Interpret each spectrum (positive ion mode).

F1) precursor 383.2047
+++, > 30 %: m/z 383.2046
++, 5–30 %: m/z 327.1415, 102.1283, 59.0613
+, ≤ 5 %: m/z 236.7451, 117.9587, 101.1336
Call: Ion formula probably C18H32NaO7+. A better scan would help confirm this. tR 972 s.

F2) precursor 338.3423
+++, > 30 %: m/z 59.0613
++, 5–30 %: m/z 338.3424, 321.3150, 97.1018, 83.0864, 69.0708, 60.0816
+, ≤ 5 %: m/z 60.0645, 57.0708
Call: Ion formula probably C22H44NO+. The call may need more than this one scan. Much of the strong signal is not assigned to this ion. tR 931 s.

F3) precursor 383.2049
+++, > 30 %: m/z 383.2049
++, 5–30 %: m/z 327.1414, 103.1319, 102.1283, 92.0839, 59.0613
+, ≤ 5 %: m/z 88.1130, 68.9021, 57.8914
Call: Ion formula probably C18H32NaO7+. A better scan would help confirm this. tR 920 s.

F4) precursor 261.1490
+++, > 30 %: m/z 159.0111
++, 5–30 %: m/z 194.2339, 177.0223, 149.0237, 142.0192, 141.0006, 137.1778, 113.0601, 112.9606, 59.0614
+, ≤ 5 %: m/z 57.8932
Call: Small ions: 113.0601 C6H9O2+, 59.0614 C2H7N2+. tR 960 s.

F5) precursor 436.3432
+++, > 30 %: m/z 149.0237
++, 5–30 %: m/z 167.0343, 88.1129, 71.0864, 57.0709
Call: C26H46NO4+; most likely C26H42O4 as [M+NH4]+. No structure assigned. Likely class: Benzene and substituted derivatives. (p = 0.91). tR 928 s.
Candidates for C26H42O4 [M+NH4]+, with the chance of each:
Dinonyl phthalate, CCCCCCCCCOC(=O)c1ccccc1C(=O)OCCCCCCCCC: 0.11
Octyl decyl phthalate, CCCCCCCCCCOC(=O)c1ccccc1C(=O)OCCCCCCCC: 0.05
1-O-heptyl 2-O-undecyl benzene-1,2-dicarboxylate, CCCCCCCCCCCOC(=O)c1ccccc1C(=O)OCCCCCCC: 0.04
bis(2-ethylheptyl) benzene-1,2-dicarboxylate, CCCCCC(CC)COC(=O)c1ccccc1C(=O)OCC(CC)CCCCC: 0.03
something else: 0.77
Fragment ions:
167.0343 C8H7O4+
149.0237 C8H5O3+
71.0864 C5H11+
57.0709 C4H9+

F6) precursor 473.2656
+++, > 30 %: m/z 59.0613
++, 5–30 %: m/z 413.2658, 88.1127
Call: Tentative formulas, best first: C26H37N2O6+ 0.58. Assuming C26H37N2O6+: main product ions: 88.1127 C5H14N+, 59.0613 C2H7N2+. tR 942 s.

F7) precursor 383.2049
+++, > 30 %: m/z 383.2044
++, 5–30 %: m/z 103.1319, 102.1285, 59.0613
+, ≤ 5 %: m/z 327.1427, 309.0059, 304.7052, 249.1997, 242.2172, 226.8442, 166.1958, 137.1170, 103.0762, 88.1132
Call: Ion formula probably C18H32NaO7+. A better scan would help confirm this. tR 947 s.

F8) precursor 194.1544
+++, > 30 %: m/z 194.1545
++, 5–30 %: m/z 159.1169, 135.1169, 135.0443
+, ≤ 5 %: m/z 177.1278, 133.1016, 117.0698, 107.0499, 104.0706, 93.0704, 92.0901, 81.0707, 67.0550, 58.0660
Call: C12H20NO+; most likely C12H19NO as [M+H]+. No structure assigned. (p = 0.72). tR 1008 s.
Fragment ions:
194.1545 precursor
177.1278 C12H17O+ (loss of NH3)
159.1169 C12H15+ (loss of H2O + NH3)
135.1169 C10H15+ (loss of C2H5NO)
133.1016 C10H13+ (loss of C2H7NO)
117.0698 C9H9+ (loss of C3H11NO)
107.0499 C7H7O+ (loss of C5H13N)
93.0704 C7H9+ (loss of C5H11NO)
81.0707 C6H9+ (loss of C6H11NO)
67.0550 C5H7+ (loss of C7H13NO)
58.0660 C3H8N+ (loss of C9H12O)

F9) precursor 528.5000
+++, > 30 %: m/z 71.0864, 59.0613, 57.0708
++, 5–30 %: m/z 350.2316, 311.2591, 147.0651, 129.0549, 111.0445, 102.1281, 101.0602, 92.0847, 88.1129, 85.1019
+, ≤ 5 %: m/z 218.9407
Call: C32H66NO4+; most likely C32H62O4 as [M+NH4]+. No structure assigned. Likely class: Fatty Acyls. (p = 0.91). tR 923 s.
Candidates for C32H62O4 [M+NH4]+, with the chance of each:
bis(11-methyldodecyl) hexanedioate, CC(C)CCCCCCCCCCOC(=O)CCCCC(=O)OCCCCCCCCCCC(C)C: 0.16
ditridecyl hexanedioate, CCCCCCCCCCCCCOC(=O)CCCCC(=O)OCCCCCCCCCCCCC: 0.12
something else: 0.72
Fragment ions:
147.0651 C6H11O4+
129.0549 C6H9O3+
111.0445 C6H7O2+
101.0602 C5H9O2+
85.1019 C6H13+
71.0864 C5H11+
57.0708 C4H9+

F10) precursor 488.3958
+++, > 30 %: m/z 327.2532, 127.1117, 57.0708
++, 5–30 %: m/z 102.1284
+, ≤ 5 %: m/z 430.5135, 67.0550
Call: Ion formula probably C27H54NO6+. tR 994 s.
Fragment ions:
327.2532 C19H35O4+ (loss of C8H19NO2)
127.1117 C8H15O+
67.0550 C5H7+
57.0708 C4H9+

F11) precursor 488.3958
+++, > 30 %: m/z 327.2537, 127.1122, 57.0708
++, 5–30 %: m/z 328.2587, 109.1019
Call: Ion formula probably C27H54NO6+. tR 967 s.
Fragment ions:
327.2537 C19H35O4+ (loss of C8H19NO2)
127.1122 C8H15O+
109.1019 C8H13+
57.0708 C4H9+

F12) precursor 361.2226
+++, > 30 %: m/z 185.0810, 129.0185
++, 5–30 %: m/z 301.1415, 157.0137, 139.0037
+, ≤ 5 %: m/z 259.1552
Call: [M+H]+ of C18H32O7, probably Tributyl citrate, CCCCOC(=O)CC(O)(CC(=O)OCCCC)C(=O)OCCCC. Likely class: Carboxylic acids and derivatives. (p = 0.86). tR 971 s.
Candidates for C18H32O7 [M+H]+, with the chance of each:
Tributyl citrate, CCCCOC(=O)CC(O)(CC(=O)OCCCC)C(=O)OCCCC: 0.86
tris(2-methylpropyl) 2-hydroxypropane-1,2,3-tricarboxylate, CC(C)COC(=O)CC(O)(CC(=O)OCC(C)C)C(=O)OCC(C)C: 0.04
something else: 0.10
Fragment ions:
259.1552 C13H23O5+ (loss of C5H10O2)
185.0810 C9H13O4+ (loss of C9H20O3)
157.0137 C6H5O5+
129.0185 C5H5O4+

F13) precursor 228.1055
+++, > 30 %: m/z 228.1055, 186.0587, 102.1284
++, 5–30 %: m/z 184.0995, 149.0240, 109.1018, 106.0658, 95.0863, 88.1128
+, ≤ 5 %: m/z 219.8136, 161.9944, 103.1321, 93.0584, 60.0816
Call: Ion formula probably C11H18NO2S+. The call may need more than this one scan. (p = 0.79). tR 965 s.
Fragment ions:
228.1055 precursor
186.0587 C8H12NO2S+ (loss of C3H6)
109.1018 C8H13+ (loss of C3H5NO2S)
106.0658 C7H8N+ (loss of C4H10O2S)
95.0863 C7H11+ (loss of C4H7NO2S)
88.1128 C5H14N+ (loss of C6H4O2S)
60.0816 C3H10N+ (loss of C8H8O2S)

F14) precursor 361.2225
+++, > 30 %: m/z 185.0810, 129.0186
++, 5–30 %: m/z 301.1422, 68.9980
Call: [M+H]+ of C18H32O7, probably Tributyl citrate, CCCCOC(=O)CC(O)(CC(=O)OCCCC)C(=O)OCCCC. Likely class: Carboxylic acids and derivatives. (p = 0.86). tR 939 s.
Candidates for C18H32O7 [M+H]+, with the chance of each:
Tributyl citrate, CCCCOC(=O)CC(O)(CC(=O)OCCCC)C(=O)OCCCC: 0.86
tris(2-methylpropyl) 2-hydroxypropane-1,2,3-tricarboxylate, CC(C)COC(=O)CC(O)(CC(=O)OCC(C)C)C(=O)OCC(C)C: 0.04
something else: 0.10
Fragment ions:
185.0810 C9H13O4+ (loss of C9H20O3)
129.0186 C5H5O4+
68.9980 C3HO2+

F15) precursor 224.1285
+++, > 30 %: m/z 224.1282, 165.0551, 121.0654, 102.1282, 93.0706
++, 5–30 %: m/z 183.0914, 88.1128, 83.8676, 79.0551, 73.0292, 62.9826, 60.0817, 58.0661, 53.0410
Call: Ion formula C12H18NO3+; adduct and structure open. (p = 1.00). tR 1033 s.
Fragment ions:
224.1282 precursor
165.0551 C9H9O3+ (loss of C3H9N)
121.0654 C8H9O+ (loss of C4H9NO2)
93.0706 C7H9+ (loss of C5H9NO3)
88.1128 C5H14N+ (loss of C7H4O3)
79.0551 C6H7+ (loss of C6H11NO3)
73.0292 C3H5O2+ (loss of C9H13NO)
60.0817 C3H10N+ (loss of C9H8O3)
58.0661 C3H8N+ (loss of C9H10O3)

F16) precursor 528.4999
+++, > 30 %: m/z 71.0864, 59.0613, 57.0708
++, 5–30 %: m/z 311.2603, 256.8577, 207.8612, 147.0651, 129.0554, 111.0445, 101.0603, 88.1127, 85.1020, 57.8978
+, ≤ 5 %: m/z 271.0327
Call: C32H66NO4+; most likely C32H62O4 as [M+NH4]+. No structure assigned. Likely class: Fatty Acyls. (p = 0.90). tR 981 s.
Candidates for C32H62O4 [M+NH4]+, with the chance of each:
bis(11-methyldodecyl) hexanedioate, CC(C)CCCCCCCCCCOC(=O)CCCCC(=O)OCCCCCCCCCCC(C)C: 0.16
ditridecyl hexanedioate, CCCCCCCCCCCCCOC(=O)CCCCC(=O)OCCCCCCCCCCCCC: 0.12
something else: 0.72
Fragment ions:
147.0651 C6H11O4+
129.0554 C6H9O3+
111.0445 C6H7O2+
101.0603 C5H9O2+
85.1020 C6H13+
71.0864 C5H11+
57.0708 C4H9+

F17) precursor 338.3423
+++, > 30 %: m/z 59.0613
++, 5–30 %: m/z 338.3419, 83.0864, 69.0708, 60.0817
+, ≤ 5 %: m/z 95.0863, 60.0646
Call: Ion formula probably C22H44NO+. The call may need more than this one scan. Much of the strong signal is not assigned to this ion. tR 966 s.

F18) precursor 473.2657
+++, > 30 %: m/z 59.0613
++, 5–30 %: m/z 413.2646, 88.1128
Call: Small ions: 88.1128 C5H14N+, 59.0613 C2H7N2+. tR 978 s.

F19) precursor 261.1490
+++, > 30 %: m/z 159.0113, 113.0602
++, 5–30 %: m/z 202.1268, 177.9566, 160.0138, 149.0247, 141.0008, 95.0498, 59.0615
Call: Small ions: 113.0602 C6H9O2+, 95.0498 C6H7O+. tR 921 s.

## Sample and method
Sample origin: Homo sapiens
Extract: chloroform/methanol (2:1)
Method: positive mode (ESI+)
Material: plasma
Study: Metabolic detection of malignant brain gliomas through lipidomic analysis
